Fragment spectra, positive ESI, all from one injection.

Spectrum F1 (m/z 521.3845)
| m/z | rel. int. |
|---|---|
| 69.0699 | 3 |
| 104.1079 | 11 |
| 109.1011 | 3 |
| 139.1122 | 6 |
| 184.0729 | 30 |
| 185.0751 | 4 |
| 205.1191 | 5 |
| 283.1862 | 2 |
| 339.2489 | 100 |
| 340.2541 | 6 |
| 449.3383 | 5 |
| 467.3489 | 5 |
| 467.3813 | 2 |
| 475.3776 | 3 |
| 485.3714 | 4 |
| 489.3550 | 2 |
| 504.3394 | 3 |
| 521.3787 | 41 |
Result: Fragments with one fitting formula: 139.1122 C9H15O+, 104.1079 C5H14NO+.

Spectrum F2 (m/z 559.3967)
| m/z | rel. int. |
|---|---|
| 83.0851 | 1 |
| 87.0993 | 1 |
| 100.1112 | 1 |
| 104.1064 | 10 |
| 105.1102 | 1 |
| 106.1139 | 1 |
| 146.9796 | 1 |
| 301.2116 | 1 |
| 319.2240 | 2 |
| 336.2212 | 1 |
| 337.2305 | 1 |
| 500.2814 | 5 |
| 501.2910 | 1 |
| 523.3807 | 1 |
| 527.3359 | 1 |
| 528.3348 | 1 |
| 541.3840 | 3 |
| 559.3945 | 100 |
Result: Neutral losses: H2O to 541.3840. Fragments with one fitting formula: 104.1064 C5H14NO+, 100.1112 C6H14N+, 83.0851 C6H11+. Possible markers: 104.1064 (choline).

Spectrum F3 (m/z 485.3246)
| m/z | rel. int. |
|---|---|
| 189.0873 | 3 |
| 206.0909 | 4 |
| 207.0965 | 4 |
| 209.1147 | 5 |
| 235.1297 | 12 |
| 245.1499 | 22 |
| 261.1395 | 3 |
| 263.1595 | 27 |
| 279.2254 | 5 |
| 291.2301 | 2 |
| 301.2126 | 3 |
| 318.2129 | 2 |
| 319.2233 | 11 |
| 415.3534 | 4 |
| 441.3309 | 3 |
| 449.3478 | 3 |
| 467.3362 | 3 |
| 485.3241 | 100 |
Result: Neutral losses: HCl to 449.3478.

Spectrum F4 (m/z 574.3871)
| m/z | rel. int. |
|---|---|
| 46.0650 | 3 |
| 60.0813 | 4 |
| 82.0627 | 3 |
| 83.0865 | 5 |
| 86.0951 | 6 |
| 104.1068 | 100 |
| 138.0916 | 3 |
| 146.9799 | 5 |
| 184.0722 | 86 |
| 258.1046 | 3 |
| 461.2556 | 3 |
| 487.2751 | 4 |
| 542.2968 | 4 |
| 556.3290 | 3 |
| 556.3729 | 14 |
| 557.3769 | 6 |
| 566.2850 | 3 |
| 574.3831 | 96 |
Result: C30H57NO7P+; most likely C30H56NO7P as [M+H]+. No structure assigned. Confidence 0.89.
Peak formulas, by exact mass: 60.0813 = C3H10N+; 83.0865 = C6H11+; 86.0951 = C5H12N+; 104.1068 = C5H14NO+; 184.0722 = C5H15NO4P+; 556.3729 = C30H55NO6P+ (loss of H2O); 574.3831 = precursor

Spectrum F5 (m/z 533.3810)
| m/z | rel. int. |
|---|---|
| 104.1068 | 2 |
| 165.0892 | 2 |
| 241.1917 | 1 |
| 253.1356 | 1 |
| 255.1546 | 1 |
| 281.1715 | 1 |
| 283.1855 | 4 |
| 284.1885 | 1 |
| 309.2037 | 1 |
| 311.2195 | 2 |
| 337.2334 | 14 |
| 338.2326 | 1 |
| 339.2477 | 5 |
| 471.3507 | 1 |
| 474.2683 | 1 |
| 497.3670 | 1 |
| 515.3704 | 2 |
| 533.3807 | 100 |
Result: Neutral losses: H2O to 515.3704. Fragments with one fitting formula: 104.1068 C5H14NO+.

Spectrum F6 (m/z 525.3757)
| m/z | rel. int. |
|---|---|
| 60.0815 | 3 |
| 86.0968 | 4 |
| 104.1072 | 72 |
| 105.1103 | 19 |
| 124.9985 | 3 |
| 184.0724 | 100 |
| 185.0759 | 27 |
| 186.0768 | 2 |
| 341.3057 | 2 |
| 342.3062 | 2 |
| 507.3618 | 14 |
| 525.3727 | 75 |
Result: Neutral losses: H2O to 507.3618. Fragments with one fitting formula: 104.1072 C5H14NO+. Possible markers: 104.1072 (choline).

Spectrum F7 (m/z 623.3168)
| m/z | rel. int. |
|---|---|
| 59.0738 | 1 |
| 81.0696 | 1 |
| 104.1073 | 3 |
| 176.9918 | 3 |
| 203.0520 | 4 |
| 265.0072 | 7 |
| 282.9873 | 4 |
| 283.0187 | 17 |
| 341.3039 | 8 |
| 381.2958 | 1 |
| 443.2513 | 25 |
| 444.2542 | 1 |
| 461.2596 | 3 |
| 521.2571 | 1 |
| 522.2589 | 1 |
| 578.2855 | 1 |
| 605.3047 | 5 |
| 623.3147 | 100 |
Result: Probably LPI 18:0, C27H53O12P, as [M+Na]+. Confidence 0.71.
Peak formulas, by exact mass: 81.0696 = C6H9+; 176.9918 = C3H7NaO5P+; 203.0520 = C6H12NaO6+; 265.0072 = C6H11NaO8P+; 341.3039 = C21H41O3+; 381.2958 = C21H42NaO4+; 443.2513 = C21H41NaO6P+ (loss of C6H12O6); 605.3047 = C27H51NaO11P+ (loss of H2O); 623.3147 = precursor

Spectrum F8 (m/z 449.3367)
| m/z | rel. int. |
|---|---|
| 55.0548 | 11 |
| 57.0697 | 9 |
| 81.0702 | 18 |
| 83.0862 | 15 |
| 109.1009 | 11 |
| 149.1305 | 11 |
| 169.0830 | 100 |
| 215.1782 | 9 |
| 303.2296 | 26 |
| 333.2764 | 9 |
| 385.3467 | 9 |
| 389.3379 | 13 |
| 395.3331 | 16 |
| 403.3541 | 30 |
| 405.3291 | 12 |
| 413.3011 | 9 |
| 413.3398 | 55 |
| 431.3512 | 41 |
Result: Fragments with one fitting formula: 109.1009 C8H13+, 83.0862 C6H11+, 81.0702 C6H9+, 57.0697 C4H9+, 55.0548 C4H7+.

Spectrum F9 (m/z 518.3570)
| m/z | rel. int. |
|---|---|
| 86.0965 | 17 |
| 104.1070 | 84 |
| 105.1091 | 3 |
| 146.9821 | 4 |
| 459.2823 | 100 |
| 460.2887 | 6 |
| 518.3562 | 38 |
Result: Probably LPC O-17:0, C25H54NO6P, as [M+Na]+. Confidence 0.74.
Peak formulas, by exact mass: 86.0965 = C5H12N+; 104.1070 = C5H14NO+; 146.9821 = C2H5NaO4P+; 459.2823 = C22H45NaO6P+ (loss of C3H9N); 518.3562 = precursor

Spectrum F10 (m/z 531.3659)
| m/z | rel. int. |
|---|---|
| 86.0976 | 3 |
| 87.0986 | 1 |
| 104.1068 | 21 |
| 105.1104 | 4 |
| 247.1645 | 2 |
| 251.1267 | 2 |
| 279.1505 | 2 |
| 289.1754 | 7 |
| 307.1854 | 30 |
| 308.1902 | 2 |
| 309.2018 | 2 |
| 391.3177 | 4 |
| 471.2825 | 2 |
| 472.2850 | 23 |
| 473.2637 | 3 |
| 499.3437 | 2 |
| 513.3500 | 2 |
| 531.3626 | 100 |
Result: Ion formula C30H52NaO6+; adduct and structure open. This scan alone may not settle the call.

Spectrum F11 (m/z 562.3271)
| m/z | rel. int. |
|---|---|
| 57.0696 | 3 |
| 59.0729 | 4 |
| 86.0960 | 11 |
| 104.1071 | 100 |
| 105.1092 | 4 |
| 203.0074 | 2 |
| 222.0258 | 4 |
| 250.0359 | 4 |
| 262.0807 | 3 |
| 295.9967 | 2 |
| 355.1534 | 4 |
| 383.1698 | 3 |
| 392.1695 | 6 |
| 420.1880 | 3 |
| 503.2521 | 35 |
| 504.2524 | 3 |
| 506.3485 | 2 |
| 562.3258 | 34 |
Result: Tentatively the lipid LPC 18:0 (C26H54NO7P, [M+K]+). Confidence 0.54.
Peak formulas, by exact mass: 86.0960 = C5H12N+; 104.1071 = C5H14NO+; 503.2521 = C23H45KO7P+ (loss of C3H9N); 562.3258 = precursor

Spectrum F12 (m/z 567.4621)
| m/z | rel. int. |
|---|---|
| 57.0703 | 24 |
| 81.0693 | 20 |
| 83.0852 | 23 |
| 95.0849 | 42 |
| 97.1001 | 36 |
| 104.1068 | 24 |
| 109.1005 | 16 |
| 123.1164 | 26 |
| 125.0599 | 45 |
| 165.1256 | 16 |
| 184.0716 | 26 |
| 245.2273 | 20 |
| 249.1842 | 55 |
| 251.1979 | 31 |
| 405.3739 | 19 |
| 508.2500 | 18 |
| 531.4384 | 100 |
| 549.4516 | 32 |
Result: Tentative composition C34H63O6+. Confidence 0.84.
Candidates for C34H62O6 [M+H]+, with the chance of each: 14% murisolinone, CCCCCCCCCCCC(O)C1CCC(C(O)CCCCCCCCCCC2CC(CC(C)=O)C(=O)O2)O1; 86% something else
Peak formulas, by exact mass: 57.0703 = C4H9+; 81.0693 = C6H9+; 83.0852 = C6H11+; 95.0849 = C7H11+; 97.1001 = C7H13+; 109.1005 = C8H13+; 123.1164 = C9H15+; 125.0599 = C7H9O2+; 184.0716 = C9H12O4+•; 245.2273 = C18H29+; 249.1842 = C16H25O2+; 405.3739 = C27H49O2+ (loss of C7H14O4); 531.4384 = C34H59O4+ (loss of 2 H2O); 549.4516 = C34H61O5+ (loss of H2O)

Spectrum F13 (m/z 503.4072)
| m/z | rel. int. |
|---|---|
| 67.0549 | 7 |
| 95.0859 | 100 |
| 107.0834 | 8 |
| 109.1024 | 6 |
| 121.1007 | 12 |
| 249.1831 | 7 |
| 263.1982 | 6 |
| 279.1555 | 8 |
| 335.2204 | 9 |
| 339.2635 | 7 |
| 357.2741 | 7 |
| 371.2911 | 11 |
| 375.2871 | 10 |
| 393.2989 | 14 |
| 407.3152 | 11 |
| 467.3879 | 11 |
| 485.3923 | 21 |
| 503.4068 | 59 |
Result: Neutral losses: 2 H2O to 467.3879. Fragments with one fitting formula: 121.1007 C9H13+, 95.0859 C7H11+, 67.0549 C5H7+.

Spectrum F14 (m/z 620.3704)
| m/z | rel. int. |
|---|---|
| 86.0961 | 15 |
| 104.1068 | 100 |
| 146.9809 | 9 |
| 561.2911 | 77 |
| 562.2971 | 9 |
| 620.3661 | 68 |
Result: Tentatively the lipid LPC 24:5 (C32H56NO7P, [M+Na]+). Confidence 0.69.
Peak formulas, by exact mass: 86.0961 = C5H12N+; 104.1068 = C5H14NO+; 146.9809 = C2H5NaO4P+; 561.2911 = C29H47NaO7P+ (loss of C3H9N); 620.3661 = precursor

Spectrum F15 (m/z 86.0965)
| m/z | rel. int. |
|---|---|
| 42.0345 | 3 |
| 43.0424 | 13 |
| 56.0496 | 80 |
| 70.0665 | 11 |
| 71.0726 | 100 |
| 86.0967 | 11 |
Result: Tentative composition C5H12N+. Possibly formed in the source. Confidence 0.84.
Peak formulas, by exact mass: 56.0496 = C3H6N+ (loss of C2H6); 86.0967 = precursor

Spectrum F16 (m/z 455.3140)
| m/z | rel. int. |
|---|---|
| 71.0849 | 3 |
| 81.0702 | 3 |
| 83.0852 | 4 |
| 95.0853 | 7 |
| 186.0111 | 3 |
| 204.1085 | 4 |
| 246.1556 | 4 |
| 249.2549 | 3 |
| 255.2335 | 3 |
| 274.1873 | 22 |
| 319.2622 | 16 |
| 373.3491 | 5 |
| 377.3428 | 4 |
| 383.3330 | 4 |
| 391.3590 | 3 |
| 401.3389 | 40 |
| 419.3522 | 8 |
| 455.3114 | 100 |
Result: Tentative composition C27H44NaO4+. Another ion of the same compound would help confirm this.

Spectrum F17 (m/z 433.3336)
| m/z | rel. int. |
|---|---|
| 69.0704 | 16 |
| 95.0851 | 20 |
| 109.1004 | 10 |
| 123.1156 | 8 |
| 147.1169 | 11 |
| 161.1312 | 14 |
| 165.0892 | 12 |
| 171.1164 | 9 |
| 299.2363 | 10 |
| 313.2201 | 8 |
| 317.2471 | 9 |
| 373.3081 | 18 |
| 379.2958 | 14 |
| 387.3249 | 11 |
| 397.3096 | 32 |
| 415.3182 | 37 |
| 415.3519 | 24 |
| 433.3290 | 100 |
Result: Tentative composition C27H45O4+. Confidence 0.68.
Candidates for C27H44O4 [M+H]+, with the chance of each: 25% Calcitetrol, C=C1C(=CC=C2CCCC3(C)C2CCC3C(C)CCC(O)C(C)(C)O)CC(O)CC1O; 5% 1alpha,23S,25-trihydroxycholecalciferol, C=C1C(=CC=C2CCCC3(C)C2CCC3C(C)CC(O)CC(C)(C)O)CC(O)CC1O; 4% 1-alpha-25,26-dihydroxy-vitamin D3, C=C1C(=CC=C2CCCC3(C)C2CCC3C(C)CCCC(C)(O)CO)CC(O)CC1O; 66% something else
Peak formulas, by exact mass: 69.0704 = C5H9+; 95.0851 = C7H11+; 109.1004 = C8H13+; 123.1156 = C9H15+; 147.1169 = C11H15+; 161.1312 = C12H17+; 171.1164 = C13H15+; 299.2363 = C21H31O+ (loss of C6H14O3); 317.2471 = C21H33O2+ (loss of C6H12O2); 373.3081 = C25H41O2+ (loss of C2H4O2); 379.2958 = C27H39O+ (loss of 3 H2O); 387.3249 = C26H43O2+ (loss of CH2O2); 397.3096 = C27H41O2+ (loss of 2 H2O); 415.3182 = C27H43O3+ (loss of H2O); 433.3290 = precursor

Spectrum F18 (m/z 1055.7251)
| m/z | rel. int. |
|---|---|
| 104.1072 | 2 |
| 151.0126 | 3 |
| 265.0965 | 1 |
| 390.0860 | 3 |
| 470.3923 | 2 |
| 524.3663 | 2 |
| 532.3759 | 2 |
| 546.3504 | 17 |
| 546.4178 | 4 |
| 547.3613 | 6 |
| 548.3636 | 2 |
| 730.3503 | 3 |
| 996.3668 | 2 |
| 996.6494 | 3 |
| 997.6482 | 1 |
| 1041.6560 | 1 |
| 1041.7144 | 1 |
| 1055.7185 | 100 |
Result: Neutral losses: C3H9N to 996.6494. Fragments with one fitting formula: 104.1072 C5H14NO+.

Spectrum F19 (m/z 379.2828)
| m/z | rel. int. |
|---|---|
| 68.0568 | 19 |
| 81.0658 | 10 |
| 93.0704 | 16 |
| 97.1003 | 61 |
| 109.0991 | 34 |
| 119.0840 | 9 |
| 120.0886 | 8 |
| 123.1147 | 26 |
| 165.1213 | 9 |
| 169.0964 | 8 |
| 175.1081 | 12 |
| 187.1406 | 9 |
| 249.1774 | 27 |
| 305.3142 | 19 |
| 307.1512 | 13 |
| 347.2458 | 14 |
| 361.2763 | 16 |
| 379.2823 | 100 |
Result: Probably MG 18:1, C21H40O4, as [M+Na]+. Another ion of the same compound would help confirm this. Confidence 0.78.
Peak formulas, by exact mass: 93.0704 = C7H9+; 97.1003 = C7H13+; 175.1081 = C10H16NaO+; 379.2823 = precursor

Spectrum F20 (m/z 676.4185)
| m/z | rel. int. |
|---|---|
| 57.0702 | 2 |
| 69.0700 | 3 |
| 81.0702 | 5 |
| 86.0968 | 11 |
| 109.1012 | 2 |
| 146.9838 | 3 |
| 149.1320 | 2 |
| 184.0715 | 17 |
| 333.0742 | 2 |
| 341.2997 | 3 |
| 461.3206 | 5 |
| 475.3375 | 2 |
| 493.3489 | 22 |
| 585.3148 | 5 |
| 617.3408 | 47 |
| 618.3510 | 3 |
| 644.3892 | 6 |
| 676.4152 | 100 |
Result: Neutral losses: CH4O to 644.3892, C3H9N to 617.3408. Fragments with one fitting formula: 86.0968 C5H12N+, 81.0702 C6H9+, 69.0700 C5H9+.

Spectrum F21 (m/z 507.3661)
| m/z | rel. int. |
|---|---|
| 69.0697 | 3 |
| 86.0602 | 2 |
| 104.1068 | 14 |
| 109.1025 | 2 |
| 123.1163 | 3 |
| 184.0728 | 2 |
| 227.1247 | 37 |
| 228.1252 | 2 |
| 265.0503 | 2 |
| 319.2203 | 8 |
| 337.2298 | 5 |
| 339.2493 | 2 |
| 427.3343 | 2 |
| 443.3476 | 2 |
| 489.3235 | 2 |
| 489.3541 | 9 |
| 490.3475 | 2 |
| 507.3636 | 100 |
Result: Neutral losses: H2O to 489.3541. Fragments with one fitting formula: 123.1163 C9H15+, 104.1068 C5H14NO+, 86.0602 C4H8NO+, 69.0697 C5H9+. Possible markers: 104.1068 (choline). Formula candidates: C25H51N2O8+ (score 0.14, explains 80%).

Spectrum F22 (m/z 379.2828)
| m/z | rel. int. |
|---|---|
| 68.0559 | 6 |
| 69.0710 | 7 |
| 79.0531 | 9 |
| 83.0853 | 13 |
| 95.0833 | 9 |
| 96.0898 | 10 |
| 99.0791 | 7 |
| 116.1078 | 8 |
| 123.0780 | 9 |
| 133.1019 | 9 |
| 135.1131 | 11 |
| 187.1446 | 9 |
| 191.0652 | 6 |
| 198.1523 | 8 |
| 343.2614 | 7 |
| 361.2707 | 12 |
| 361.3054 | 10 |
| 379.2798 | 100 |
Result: Neutral losses: H2O to 361.2707, 2 H2O to 343.2614. Fragments with one fitting formula: 133.1019 C10H13+, 116.1078 C6H14NO+, 83.0853 C6H11+, 69.0710 C5H9+.

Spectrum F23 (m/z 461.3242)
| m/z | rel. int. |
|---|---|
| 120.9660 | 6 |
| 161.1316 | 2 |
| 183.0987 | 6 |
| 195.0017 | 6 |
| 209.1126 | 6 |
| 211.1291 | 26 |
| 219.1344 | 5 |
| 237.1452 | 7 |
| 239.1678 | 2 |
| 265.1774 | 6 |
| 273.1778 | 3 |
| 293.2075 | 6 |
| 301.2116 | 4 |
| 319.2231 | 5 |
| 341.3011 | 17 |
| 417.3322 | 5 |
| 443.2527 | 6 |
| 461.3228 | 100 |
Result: Neutral losses: CO2 to 417.3322.

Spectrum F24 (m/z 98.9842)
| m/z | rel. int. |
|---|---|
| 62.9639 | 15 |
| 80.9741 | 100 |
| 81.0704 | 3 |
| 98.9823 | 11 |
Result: Tentative composition H4O4P+. Possibly formed in the source. Confidence 0.90.
Peak formulas, by exact mass: 80.9741 = H2O3P+ (loss of H2O)

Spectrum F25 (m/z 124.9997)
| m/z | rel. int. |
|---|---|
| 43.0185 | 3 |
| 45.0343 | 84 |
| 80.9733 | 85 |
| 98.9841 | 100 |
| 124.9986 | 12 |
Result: C2H6O4P+; most likely C2H5O4P as [M+H]+. No structure assigned. Confidence 0.74.
Candidates, with the chance of each: 39% O=P1(O)OCCO1 as [M+H]+; 8% 2-Hydroxyethyl phosphate, O=P(O)(O)OCCO as [M+H-H2O]+; 53% something else
Peak formulas, by exact mass: 45.0343 = C2H5O+ (loss of HPO3); 80.9733 = H2O3P+ (loss of C2H4O); 98.9841 = H4O4P+ (loss of C2H2); 124.9986 = precursor

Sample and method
Organism or sample type: Homo sapiens
Mass spectrometer: 6545 Q-TOF LC/MS
Dataset: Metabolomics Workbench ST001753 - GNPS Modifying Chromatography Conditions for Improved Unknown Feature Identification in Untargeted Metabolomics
